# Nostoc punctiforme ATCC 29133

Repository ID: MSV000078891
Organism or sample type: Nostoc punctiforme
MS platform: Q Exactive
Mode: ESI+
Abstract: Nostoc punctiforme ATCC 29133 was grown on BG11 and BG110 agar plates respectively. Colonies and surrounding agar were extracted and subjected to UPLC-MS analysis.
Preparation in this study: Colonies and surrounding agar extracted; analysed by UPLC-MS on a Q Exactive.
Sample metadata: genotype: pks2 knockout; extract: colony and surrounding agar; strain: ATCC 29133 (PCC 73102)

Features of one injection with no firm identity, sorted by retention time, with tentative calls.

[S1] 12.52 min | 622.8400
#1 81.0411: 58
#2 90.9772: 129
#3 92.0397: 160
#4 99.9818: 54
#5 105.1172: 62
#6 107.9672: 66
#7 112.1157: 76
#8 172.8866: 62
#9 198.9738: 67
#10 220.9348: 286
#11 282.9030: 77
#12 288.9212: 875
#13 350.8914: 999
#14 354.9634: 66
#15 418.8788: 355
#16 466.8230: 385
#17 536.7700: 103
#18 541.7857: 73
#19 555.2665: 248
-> Likely inorganic or metal-containing ion. Estimated probability 0.80.

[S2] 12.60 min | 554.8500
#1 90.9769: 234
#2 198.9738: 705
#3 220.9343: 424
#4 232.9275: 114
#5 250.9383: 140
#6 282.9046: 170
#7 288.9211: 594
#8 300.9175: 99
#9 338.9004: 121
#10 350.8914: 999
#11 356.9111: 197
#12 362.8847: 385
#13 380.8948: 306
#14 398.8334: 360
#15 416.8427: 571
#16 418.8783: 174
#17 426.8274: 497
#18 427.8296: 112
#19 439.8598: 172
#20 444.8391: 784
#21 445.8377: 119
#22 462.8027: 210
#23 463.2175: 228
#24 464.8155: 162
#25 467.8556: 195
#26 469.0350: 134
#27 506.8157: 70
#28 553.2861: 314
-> Likely inorganic or metal-containing ion. Estimated probability 0.80.

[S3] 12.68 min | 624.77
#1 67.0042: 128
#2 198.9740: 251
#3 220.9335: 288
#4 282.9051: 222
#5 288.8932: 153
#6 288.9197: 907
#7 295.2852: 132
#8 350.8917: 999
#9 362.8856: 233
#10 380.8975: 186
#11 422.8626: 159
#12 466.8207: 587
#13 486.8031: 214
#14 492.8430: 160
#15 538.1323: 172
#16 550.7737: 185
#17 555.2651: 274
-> Likely inorganic or metal-containing ion. Estimated probability 0.80.

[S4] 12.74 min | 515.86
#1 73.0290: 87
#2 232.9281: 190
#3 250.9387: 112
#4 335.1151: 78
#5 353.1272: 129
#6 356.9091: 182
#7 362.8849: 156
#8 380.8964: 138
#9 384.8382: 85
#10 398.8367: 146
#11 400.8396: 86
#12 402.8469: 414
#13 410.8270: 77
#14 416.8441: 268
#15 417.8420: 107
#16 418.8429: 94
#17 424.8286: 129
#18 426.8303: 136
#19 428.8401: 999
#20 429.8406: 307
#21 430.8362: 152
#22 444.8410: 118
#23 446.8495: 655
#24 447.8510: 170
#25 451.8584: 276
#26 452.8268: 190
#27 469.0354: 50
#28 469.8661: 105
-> Likely inorganic or metal-containing ion. Estimated probability 0.80.

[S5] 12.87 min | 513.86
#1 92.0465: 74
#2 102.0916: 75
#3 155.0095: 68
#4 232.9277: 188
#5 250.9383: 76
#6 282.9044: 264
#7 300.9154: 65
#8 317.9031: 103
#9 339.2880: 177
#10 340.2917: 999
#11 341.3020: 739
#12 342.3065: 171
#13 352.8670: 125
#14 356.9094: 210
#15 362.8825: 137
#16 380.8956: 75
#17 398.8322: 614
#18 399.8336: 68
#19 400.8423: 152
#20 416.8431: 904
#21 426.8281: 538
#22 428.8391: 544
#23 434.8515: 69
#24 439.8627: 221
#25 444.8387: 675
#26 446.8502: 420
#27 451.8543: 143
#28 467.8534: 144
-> Likely inorganic or metal-containing ion. Estimated probability 0.80.

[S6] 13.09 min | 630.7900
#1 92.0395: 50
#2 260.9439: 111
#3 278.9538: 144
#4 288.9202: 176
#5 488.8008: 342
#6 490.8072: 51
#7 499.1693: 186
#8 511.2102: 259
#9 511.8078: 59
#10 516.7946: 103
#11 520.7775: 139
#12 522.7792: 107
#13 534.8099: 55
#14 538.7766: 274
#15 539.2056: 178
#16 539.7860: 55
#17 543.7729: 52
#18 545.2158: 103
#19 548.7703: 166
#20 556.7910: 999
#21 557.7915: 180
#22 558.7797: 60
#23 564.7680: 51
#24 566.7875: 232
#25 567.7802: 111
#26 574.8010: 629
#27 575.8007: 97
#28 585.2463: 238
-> Likely inorganic or metal-containing ion. Estimated probability 0.80.

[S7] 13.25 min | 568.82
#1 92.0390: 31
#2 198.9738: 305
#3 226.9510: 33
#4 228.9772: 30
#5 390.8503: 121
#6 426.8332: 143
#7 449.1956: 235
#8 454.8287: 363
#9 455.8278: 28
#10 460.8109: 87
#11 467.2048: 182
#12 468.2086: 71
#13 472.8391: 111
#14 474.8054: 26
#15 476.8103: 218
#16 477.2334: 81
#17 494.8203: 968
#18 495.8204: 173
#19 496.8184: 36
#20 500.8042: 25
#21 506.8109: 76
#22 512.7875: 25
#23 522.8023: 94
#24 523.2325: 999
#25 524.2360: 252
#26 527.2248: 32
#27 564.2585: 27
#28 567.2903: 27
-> Likely inorganic or metal-containing ion. Estimated probability 0.80.

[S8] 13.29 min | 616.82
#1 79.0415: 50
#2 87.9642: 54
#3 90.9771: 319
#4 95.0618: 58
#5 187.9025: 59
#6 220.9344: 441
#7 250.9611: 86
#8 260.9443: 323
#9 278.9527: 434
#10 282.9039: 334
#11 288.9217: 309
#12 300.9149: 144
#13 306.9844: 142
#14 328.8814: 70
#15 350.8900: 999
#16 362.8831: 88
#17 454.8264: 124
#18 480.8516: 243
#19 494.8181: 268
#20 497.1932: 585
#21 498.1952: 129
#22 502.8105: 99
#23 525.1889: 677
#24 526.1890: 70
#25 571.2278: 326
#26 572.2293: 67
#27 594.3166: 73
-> Likely inorganic or metal-containing ion. Estimated probability 0.80.

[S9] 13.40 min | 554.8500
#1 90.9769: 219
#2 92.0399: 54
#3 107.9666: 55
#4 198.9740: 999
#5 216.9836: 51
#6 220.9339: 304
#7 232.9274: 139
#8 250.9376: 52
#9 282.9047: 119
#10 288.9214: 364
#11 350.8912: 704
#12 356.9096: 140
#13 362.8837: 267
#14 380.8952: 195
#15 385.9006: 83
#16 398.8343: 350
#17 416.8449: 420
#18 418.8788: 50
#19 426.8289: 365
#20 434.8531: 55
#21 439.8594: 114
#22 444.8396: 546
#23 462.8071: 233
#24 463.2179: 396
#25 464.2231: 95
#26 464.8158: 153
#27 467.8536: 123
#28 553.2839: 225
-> Likely inorganic or metal-containing ion. Estimated probability 0.80.

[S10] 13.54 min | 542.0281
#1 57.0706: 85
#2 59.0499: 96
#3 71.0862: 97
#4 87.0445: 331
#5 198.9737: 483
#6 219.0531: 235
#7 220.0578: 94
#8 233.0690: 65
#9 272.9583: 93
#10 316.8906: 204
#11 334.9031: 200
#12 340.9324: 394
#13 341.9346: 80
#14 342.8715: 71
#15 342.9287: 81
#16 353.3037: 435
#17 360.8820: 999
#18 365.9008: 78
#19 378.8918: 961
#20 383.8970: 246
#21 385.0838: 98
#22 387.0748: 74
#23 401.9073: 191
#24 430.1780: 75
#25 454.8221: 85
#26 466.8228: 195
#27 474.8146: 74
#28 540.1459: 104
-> Fragments with one fitting formula: 87.0445 C4H7O2+, 71.0862 C5H11+, 59.0499 C3H7O+, 57.0706 C4H9+. No confident formula. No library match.

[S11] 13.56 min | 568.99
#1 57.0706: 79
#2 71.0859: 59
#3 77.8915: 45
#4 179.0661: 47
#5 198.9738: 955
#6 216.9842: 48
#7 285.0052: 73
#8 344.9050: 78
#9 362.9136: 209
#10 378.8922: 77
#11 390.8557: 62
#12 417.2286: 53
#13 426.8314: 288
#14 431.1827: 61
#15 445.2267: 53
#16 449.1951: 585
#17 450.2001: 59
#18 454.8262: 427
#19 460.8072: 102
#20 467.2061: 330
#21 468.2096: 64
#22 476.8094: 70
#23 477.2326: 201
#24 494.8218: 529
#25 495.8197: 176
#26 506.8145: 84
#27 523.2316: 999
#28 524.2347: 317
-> Fragments with one fitting formula: 71.0859 C5H11+, 57.0706 C4H9+. No confident formula. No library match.

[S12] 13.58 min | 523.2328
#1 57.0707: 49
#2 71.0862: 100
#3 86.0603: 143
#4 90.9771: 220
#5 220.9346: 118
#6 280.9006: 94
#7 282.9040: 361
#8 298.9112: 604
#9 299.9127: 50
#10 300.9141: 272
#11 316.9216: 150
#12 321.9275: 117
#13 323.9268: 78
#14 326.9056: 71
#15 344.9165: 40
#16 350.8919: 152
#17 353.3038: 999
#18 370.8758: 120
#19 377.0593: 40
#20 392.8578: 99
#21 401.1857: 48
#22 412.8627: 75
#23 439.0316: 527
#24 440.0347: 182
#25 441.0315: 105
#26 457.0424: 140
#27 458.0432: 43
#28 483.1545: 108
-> Fragments with one fitting formula: 86.0603 C4H8NO+, 71.0862 C5H11+. No confident formula. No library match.

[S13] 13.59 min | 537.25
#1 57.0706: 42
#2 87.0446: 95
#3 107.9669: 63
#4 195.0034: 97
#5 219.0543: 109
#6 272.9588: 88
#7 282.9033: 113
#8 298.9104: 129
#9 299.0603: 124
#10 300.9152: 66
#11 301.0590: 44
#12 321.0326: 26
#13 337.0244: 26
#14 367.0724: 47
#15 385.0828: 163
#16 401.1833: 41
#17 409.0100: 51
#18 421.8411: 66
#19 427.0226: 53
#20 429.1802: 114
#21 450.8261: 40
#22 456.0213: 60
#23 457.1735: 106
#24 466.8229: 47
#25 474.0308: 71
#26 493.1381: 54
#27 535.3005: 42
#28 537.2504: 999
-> Fragments with one fitting formula: 87.0446 C4H7O2+, 57.0706 C4H9+. No confident formula. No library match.

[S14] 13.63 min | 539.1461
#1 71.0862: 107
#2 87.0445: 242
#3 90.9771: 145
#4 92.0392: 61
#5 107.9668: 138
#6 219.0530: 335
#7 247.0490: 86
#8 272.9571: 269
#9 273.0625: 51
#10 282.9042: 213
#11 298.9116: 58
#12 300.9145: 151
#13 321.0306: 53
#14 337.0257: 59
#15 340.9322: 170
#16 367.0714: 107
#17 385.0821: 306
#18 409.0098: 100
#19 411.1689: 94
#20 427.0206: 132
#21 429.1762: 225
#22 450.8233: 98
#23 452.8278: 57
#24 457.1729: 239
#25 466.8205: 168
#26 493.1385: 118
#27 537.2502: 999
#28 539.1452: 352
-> Fragments with one fitting formula: 87.0445 C4H7O2+, 71.0862 C5H11+. No confident formula. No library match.

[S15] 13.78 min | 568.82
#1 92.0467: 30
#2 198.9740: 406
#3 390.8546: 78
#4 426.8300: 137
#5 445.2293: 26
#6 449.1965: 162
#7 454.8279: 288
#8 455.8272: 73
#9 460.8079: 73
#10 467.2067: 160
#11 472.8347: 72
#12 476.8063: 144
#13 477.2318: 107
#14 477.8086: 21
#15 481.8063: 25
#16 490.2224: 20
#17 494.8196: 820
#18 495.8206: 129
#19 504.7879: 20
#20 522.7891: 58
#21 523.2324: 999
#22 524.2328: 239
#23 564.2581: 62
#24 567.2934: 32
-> Likely inorganic or metal-containing ion. Estimated probability 0.80.

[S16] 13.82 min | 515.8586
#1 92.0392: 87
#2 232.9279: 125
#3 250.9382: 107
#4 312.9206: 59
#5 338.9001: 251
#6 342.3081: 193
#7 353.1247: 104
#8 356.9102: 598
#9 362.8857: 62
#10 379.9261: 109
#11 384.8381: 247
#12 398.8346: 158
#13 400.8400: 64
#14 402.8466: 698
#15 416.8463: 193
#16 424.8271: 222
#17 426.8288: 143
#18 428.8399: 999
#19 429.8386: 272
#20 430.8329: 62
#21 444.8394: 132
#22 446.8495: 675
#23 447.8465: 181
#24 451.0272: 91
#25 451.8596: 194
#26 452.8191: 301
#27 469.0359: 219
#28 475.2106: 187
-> Likely inorganic or metal-containing ion. Estimated probability 0.80.

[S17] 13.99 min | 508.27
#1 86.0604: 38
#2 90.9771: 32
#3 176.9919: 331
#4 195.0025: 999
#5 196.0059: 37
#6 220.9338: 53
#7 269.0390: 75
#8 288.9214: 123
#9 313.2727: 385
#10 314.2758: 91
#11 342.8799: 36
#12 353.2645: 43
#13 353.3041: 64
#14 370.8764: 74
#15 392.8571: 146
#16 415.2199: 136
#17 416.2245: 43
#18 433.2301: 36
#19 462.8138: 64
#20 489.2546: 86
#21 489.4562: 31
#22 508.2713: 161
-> A weak lead: LPG 16:0, C22H45O9P, [M+Na]+. The selected precursor is its M+1 isotope peak. Estimated probability 0.62.

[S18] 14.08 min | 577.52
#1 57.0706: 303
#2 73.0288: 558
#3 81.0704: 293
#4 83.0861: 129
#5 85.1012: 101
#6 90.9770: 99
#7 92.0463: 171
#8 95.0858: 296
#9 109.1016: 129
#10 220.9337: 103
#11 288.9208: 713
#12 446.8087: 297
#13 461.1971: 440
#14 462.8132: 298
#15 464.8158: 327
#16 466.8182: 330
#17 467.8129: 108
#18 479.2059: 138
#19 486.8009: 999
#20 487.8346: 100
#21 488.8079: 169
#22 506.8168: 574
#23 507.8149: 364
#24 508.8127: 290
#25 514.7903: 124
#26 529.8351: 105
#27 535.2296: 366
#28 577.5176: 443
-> Fragments with one fitting formula: 109.1016 C8H13+, 95.0858 C7H11+, 85.1012 C6H13+, 83.0861 C6H11+, 81.0704 C6H9+, 73.0288 C3H5O2+, 57.0706 C4H9+. No confident formula. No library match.

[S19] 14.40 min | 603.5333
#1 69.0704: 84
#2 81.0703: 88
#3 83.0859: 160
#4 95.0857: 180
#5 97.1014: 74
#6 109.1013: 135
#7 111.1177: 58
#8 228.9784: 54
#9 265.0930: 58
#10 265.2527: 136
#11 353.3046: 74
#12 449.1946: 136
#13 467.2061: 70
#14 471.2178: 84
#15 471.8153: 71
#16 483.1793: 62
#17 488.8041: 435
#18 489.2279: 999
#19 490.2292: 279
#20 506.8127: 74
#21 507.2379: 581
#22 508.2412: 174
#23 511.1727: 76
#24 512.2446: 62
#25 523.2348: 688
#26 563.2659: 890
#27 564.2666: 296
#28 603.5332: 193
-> Fragments with one fitting formula: 111.1177 C8H15+, 109.1013 C8H13+, 97.1014 C7H13+, 95.0857 C7H11+, 83.0859 C6H11+, 81.0703 C6H9+, 69.0704 C5H9+. No confident formula. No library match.
